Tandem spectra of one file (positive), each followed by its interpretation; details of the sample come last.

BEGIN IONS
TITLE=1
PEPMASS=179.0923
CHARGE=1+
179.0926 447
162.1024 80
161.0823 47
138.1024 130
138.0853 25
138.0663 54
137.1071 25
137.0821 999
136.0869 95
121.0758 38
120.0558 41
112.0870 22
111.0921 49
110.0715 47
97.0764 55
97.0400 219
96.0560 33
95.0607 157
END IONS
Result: By mass alone: 138.0663 C6H8N3O+, 137.0821 C6H9N4+, 136.0869 C7H10N3+, 97.0764 C5H9N2+, 97.0400 C4H5N2O+, 95.0607 C5H7N2+. No confident formula. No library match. Elutes at 8.9 min.

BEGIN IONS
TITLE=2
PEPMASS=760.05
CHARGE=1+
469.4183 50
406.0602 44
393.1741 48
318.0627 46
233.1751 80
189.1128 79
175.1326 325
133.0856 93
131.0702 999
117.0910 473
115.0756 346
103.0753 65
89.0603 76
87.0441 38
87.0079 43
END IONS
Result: By mass alone: 131.0702 C6H11O3+, 117.0910 C6H13O2+, 115.0756 C6H11O2+, 103.0753 C5H11O2+, 89.0603 C4H9O2+. No confident formula. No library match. Elutes at 9.0 min.

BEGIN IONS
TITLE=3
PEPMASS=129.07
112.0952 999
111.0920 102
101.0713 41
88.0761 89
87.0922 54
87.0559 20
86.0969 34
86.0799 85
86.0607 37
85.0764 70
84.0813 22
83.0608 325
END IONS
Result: No confident formula. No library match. Elutes at 9.0 min.

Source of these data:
Species: Homo sapiens
Mass spectrometer: Q Exactive
Method: Q Exactive
Material: feces
Study: AMG SeedGrant
Keywords: fecal, American gut, uk gut
Repository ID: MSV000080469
